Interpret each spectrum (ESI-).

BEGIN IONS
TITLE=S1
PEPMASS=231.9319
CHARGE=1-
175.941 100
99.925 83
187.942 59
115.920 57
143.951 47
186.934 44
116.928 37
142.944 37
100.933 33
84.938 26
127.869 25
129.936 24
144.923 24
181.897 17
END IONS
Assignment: Reads as inorganic or metal-containing ion. Confidence 0.80. RT = 158 s

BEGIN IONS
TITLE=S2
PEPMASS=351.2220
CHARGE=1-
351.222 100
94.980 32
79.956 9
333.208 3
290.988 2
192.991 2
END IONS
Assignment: Ion formula probably C17H35O5S-. Another ion of the same compound would help confirm this. RT = 140 s

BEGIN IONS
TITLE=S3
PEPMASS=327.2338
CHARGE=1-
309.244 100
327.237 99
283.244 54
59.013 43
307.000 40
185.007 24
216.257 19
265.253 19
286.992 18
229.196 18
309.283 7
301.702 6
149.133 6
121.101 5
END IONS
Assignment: Ion formula probably C22H31O2-. RT = 135 s

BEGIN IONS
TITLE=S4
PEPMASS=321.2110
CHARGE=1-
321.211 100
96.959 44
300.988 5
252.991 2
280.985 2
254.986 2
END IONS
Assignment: Ion formula probably C16H33O4S-. RT = 203 s

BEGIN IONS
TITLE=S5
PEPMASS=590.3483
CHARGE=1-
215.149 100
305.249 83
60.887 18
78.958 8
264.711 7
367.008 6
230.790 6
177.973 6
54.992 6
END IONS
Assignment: Ion formula C29H53NO9P-; adduct and structure open. This scan alone may not settle the call. Some main peaks are unassigned, so the spectrum may be mixed. RT = 156 s

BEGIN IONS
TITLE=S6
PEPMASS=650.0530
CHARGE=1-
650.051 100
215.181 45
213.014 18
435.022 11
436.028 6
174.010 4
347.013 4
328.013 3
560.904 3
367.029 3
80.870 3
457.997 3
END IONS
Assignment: Candidate ion formulas, none certain: C19H26NO20P2- (score 0.76, explains 88%). If right, neutral C19H27NO20P2, [M-H]-. Under C19H26NO20P2-: fragment formulas: 457.997 C5H18NO19P2-, 436.028 C7H20NO16P2-, 367.029 C8H16O14P-, 174.010 C2H10NO4P2-. RT = 23 s

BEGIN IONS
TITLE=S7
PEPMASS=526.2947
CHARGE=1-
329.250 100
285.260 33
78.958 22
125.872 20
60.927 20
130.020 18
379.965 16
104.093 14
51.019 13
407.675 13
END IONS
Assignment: A weak lead: LPE 22:5, C27H46NO7P, [M-H]-. Confidence 0.61. RT = 184 s.
Fragment ions: 285.260 = C21H33- | 329.250 = C22H33O2- loss of C5H12NO5P

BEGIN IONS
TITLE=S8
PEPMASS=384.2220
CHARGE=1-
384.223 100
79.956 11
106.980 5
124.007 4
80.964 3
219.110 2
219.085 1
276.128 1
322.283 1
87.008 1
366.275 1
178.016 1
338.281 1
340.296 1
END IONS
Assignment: Ion formula probably C20H34NO4S-. RT = 114 s

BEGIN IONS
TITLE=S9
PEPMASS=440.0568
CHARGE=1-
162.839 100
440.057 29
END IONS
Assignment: Reads as inorganic or metal-containing ion. Confidence 0.80. RT = 231 s

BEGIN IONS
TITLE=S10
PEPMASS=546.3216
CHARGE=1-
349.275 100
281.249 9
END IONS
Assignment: C27H49NO8P-; most likely C27H50NO8P as [M-H]-. No structure assigned. Class: Glycerophospholipids. Confidence 0.97. RT = 213 s.
Ranked candidates for C27H50NO8P [M-H]-: 0.09 CCCCCc1oc(CCCCCCCCCCC(=O)OCC(O)COP(=O)(O)OCCN)c(C)c1C (in silico) | 0.04 CCCCCc1oc(CCCCCCCCCCC(=O)OC(CO)COP(=O)(O)OCCN)c(C)c1C (in silico) | 0.87 none of these
Fragment ions: 281.249 = C18H33O2- | 349.275 = C22H37O3- loss of C5H12NO5P

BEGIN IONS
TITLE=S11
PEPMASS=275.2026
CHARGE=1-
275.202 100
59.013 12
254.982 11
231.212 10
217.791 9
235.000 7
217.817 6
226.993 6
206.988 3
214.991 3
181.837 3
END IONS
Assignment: Ion formula C18H27O2-; adduct and structure open. RT = 195 s

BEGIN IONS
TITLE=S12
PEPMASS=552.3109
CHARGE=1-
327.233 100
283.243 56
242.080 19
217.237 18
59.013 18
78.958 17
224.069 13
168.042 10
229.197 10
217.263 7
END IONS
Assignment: Ion formula probably C29H47NO7P-. Another ion of the same compound would help confirm this. Confidence 0.69. RT = 131 s.
Fragment ions: 229.197 = C17H25- | 242.080 = C7H17NO6P- | 283.243 = C21H31- | 327.233 = C15H36O5P-

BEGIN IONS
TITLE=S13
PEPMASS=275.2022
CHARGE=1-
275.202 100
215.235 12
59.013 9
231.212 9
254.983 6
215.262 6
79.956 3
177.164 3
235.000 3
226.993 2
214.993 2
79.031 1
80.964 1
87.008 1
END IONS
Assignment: Ion formula C18H27O2-; adduct and structure open. May be an in-source fragment. RT = 111 s

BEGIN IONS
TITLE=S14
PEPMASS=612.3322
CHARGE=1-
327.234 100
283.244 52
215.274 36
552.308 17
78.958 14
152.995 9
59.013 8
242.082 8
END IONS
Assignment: A weak lead: LPC 22:6, C30H50NO7P, [M+HCOO]-. Confidence 0.64. RT = 131 s.
Fragment ions: 283.244 = C21H31- | 327.234 = C22H31O2-

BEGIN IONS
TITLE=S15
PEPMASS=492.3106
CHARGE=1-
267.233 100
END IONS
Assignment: C24H47NO7P-; most likely C24H48NO7P as [M-H]-. No structure assigned. Class: Glycerophospholipids. Confidence 0.73. RT = 166 s.
Ranked candidates for C24H48NO7P [M-H]-: 0.10 CCCCCCCC=CCCCCCCCC(=O)OCC(O)COP(=O)(O)OCCN(C)C (in silico) | 0.05 CCCCCCC1CC1CCCCCCCC(=O)OCC(O)COP(=O)(O)OCCN(C)C (in silico) | 0.85 none of these
Fragment ions: 267.233 = C17H31O2-

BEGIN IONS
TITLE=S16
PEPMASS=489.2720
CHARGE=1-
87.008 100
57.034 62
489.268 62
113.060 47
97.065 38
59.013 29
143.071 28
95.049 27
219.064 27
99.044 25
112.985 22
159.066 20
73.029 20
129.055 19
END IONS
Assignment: Candidate ion formulas, none certain: C25H37N4O6- (score 0.24, explains 92%). RT = 74 s

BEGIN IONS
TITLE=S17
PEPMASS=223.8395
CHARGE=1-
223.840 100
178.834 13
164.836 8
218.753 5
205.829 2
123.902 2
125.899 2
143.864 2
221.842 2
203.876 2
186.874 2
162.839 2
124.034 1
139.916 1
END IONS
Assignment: Reads as inorganic or metal-containing ion. Confidence 0.80. RT = 55 s

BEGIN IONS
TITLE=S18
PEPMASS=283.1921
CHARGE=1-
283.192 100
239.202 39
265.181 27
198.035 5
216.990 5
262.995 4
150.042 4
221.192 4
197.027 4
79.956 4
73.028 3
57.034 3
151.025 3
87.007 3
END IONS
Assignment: C16H27O4-; most likely C16H28O4 as [M-H]-. No structure assigned. Confidence 0.80. RT = 90 s.
Fragment ions: 221.192 = C15H25O- loss of CH2O3 | 239.202 = C15H27O2- loss of CO2 | 265.181 = C16H25O3- loss of H2O | 283.192 = C16H27O4- (precursor)

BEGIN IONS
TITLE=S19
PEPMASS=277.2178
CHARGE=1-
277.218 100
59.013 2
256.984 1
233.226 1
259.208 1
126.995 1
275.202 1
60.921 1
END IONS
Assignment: Ion formula C18H29O2-; adduct and structure open. RT = 122 s

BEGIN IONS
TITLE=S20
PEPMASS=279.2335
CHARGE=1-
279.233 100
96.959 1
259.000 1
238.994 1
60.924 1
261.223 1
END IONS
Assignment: Ion formula probably C18H31O2-. May be an in-source fragment. RT = 149 s

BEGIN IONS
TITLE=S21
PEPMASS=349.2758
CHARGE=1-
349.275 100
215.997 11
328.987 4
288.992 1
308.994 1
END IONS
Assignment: Ion formula probably C22H37O3-. This scan alone may not settle the call. RT = 216 s

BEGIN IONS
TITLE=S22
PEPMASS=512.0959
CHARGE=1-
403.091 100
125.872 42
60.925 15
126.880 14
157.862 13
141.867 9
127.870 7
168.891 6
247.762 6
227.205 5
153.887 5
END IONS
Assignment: Reads as inorganic or metal-containing ion. Confidence 0.80. RT = 171 s

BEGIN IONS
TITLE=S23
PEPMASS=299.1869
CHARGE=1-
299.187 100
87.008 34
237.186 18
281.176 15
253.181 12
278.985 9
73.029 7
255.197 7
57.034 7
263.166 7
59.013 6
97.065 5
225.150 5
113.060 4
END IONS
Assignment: Neutral losses: H2O to 281.176, 2 H2O to 263.166. RT = 85 s

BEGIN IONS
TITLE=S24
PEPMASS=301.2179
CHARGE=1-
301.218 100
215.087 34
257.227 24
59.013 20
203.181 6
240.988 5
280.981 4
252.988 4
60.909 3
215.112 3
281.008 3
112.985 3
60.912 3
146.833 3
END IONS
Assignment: C20H29O2-; most likely C20H30O2 as [M-H]-. No structure assigned. RT = 120 s

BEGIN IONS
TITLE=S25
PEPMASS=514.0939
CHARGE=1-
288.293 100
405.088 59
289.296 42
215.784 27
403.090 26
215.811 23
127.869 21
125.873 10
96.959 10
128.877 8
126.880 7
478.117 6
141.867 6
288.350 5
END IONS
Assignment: Reads as inorganic or metal-containing ion. This scan alone may not settle the call. Confidence 0.78. RT = 182 s

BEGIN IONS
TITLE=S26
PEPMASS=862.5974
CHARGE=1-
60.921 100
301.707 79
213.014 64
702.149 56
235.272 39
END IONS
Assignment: Ion formula probably C49H85NO9P-. The spectrum may be mixed. RT = 189 s

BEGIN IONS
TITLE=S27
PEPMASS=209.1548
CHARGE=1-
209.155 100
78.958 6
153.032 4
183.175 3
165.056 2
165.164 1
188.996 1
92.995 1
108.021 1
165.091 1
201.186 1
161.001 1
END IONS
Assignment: Ion formula probably C13H21O2-. Another ion of the same compound would help confirm this. RT = 84 s

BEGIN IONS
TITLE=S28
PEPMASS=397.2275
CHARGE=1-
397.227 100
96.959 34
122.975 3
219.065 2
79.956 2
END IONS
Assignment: Ion formula probably C18H37O7S-. Another ion of the same compound would help confirm this. RT = 135 s

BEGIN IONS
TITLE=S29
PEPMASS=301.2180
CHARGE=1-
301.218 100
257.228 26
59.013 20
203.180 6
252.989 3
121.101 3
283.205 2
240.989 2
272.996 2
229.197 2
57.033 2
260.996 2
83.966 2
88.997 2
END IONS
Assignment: Ion formula C20H29O2-; adduct and structure open. This scan alone may not settle the call. RT = 226 s

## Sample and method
Organism or sample type: Danio rerio
Instrument: Thermo Q Exactive HF-X Orbitrap
Study design: Lipidomics of skeletal muscle from zebrafish lacking Tango2, a gene mutated in human episodic rhabdomyolysis, compared with wild-type siblings. The study asks how Tango2 deficiency alters glycerolipid composition at the basal state.
Material: muscle
Method: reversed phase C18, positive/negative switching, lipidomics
Time: 4 weeks
Genotype: wild type
Sample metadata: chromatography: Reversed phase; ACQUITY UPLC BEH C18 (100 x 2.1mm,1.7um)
Project: Lipidomics of Tango2 Deficient and Wildtype Zebrafish Muscle Tissue
